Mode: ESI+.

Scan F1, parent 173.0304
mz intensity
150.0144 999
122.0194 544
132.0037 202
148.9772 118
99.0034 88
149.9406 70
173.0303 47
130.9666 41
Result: Reads as inorganic or metal-containing ion. This scan alone may not settle the call. Confidence 0.78. It comes off at 7.9 min.

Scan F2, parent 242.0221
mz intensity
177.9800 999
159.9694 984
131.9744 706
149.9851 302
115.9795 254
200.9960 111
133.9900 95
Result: Reads as inorganic or metal-containing ion. Confidence 0.80. It comes off at 7.9 min.

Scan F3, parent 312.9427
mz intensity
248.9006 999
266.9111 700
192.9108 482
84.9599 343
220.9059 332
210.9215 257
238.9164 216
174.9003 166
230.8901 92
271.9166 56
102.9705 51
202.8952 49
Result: Reads as inorganic or metal-containing ion. Confidence 0.80. It comes off at 7.9 min.

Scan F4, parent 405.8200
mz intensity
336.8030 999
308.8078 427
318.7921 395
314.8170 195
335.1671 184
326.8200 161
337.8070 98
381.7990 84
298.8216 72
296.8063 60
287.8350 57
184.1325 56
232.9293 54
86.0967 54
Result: Reads as inorganic or metal-containing ion. Confidence 0.80. It comes off at 7.9 min.

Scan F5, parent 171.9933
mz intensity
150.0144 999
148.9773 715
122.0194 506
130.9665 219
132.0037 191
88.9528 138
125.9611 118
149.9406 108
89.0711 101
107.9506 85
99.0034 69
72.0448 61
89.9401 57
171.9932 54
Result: Likely iron adduct ion: FeC4H8N2O2+. This scan alone may not settle the call. Confidence 0.86. It comes off at 7.9 min.

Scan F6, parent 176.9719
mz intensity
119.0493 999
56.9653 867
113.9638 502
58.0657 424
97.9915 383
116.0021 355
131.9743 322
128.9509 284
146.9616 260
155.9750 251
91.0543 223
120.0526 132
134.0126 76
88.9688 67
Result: Reads as inorganic or metal-containing ion. This scan alone may not settle the call. Confidence 0.76. It comes off at 7.9 min.

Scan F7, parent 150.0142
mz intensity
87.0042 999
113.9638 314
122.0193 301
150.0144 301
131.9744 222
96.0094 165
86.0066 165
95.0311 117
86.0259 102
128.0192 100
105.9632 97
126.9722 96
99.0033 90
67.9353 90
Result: Losses from the precursor: CO to 122.0193. It comes off at 7.9 min.

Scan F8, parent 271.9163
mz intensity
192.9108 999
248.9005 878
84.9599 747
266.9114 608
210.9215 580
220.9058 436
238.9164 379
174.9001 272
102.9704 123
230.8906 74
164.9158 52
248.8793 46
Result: Reads as inorganic or metal-containing ion. Confidence 0.80. It comes off at 7.9 min.

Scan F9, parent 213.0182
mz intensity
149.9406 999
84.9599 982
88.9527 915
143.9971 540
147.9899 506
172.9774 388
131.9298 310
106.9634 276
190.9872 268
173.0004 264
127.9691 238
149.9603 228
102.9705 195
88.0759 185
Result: Reads as inorganic or metal-containing ion. Confidence 0.80. It comes off at 7.9 min.

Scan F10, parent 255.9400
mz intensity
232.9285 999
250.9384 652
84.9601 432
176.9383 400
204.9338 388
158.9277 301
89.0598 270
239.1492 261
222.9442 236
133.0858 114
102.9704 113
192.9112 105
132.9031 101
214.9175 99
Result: Reads as inorganic or metal-containing ion. Confidence 0.80. It comes off at 7.9 min.

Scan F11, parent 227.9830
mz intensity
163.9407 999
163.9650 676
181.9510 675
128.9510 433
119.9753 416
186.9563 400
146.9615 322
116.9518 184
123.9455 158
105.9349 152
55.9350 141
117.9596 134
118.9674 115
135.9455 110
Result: Reads as inorganic or metal-containing ion. Confidence 0.80. It comes off at 7.9 min.

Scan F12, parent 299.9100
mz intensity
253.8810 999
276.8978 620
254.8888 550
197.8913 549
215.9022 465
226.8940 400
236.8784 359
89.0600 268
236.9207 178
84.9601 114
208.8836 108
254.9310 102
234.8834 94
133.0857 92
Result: Reads as inorganic or metal-containing ion. Confidence 0.80. It comes off at 7.9 min.

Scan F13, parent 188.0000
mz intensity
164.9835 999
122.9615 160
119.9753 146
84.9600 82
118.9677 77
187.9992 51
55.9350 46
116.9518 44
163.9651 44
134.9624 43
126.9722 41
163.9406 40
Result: Reads as inorganic or metal-containing ion. Confidence 0.80. It comes off at 8.0 min.

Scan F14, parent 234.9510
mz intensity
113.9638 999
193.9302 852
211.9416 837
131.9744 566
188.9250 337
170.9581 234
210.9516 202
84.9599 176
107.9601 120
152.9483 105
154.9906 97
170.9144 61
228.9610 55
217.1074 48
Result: Reads as inorganic or metal-containing ion. Confidence 0.80. It comes off at 8.0 min.

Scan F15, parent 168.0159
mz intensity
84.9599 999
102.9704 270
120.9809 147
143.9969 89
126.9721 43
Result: Reads as inorganic or metal-containing ion. Confidence 0.80. It comes off at 8.0 min.

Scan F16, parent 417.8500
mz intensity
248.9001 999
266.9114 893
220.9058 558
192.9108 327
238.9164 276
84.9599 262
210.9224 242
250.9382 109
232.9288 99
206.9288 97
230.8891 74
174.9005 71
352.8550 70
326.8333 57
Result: Reads as inorganic or metal-containing ion. Confidence 0.80. It comes off at 8.0 min.

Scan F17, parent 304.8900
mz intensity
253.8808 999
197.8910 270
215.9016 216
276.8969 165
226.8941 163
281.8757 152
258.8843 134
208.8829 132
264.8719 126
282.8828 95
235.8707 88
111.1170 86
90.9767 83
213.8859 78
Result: Reads as inorganic or metal-containing ion. Confidence 0.80. It comes off at 8.0 min.

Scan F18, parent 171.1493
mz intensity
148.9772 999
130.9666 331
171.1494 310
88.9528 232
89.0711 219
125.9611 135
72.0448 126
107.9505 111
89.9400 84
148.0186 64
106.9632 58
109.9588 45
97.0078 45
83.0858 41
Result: Ion formula probably C9H19N2O+. Some main peaks are unassigned, so the spectrum may be mixed. It comes off at 8.0 min.

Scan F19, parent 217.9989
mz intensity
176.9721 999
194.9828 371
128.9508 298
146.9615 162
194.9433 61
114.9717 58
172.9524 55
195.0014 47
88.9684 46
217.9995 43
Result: Reads as inorganic or metal-containing ion. Confidence 0.80. It comes off at 8.0 min.

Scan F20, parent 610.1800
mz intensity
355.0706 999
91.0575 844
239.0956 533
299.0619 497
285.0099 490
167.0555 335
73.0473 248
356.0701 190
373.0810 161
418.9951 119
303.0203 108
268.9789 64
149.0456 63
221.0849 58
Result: Reads as siloxane background ion. Confidence 0.95. It comes off at 8.0 min.

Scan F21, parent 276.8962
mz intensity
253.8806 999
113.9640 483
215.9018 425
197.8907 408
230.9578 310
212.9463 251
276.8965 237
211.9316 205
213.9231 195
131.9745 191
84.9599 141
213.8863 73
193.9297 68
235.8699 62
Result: Reads as inorganic or metal-containing ion. Confidence 0.80. It comes off at 8.0 min.

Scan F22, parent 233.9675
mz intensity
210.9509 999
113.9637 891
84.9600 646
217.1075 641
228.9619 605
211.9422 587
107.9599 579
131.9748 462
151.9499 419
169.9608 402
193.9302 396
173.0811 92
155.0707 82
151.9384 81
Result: Reads as inorganic or metal-containing ion. Confidence 0.80. It comes off at 8.0 min.

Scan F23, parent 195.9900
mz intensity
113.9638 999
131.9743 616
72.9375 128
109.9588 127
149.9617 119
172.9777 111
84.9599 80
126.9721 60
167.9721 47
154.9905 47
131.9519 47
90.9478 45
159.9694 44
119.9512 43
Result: Reads as inorganic or metal-containing ion. Confidence 0.80. It comes off at 8.1 min.

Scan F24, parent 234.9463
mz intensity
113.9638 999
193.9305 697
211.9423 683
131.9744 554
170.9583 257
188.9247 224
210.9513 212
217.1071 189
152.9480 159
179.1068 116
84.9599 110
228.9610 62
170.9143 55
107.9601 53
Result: Likely iron adduct ion: FeC6H8O4Cl+. Confidence 0.53. It comes off at 8.1 min.

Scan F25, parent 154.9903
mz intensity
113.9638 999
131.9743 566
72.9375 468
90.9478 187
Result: Reads as inorganic or metal-containing ion. Confidence 0.80. It comes off at 8.1 min.

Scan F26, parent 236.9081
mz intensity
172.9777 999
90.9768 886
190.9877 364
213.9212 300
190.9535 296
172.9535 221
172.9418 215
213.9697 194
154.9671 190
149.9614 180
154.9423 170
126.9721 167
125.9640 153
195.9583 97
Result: Reads as inorganic or metal-containing ion. Confidence 0.80. It comes off at 8.1 min.

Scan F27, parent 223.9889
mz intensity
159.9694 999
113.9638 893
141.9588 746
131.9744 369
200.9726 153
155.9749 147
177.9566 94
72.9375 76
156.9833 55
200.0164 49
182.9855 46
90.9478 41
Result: Reads as inorganic or metal-containing ion. Confidence 0.80. It comes off at 8.1 min.

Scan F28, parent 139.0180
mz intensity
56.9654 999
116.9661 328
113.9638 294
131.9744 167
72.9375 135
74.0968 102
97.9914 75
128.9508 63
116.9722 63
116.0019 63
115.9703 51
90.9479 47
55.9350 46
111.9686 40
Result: Reads as inorganic or metal-containing ion. Confidence 0.80. It comes off at 8.1 min.

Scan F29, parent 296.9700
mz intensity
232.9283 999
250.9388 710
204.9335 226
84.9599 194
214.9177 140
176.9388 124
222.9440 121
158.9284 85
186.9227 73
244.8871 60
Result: Reads as inorganic or metal-containing ion. Confidence 0.80. It comes off at 8.2 min.

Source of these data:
Mass spectrometer: Q Exactive
Study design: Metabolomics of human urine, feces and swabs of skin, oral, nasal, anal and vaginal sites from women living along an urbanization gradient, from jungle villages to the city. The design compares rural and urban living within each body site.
Method: C18 positive ESI, Q Exactive
Run type: blank
Dataset: Amerindians UrbanizationGradient
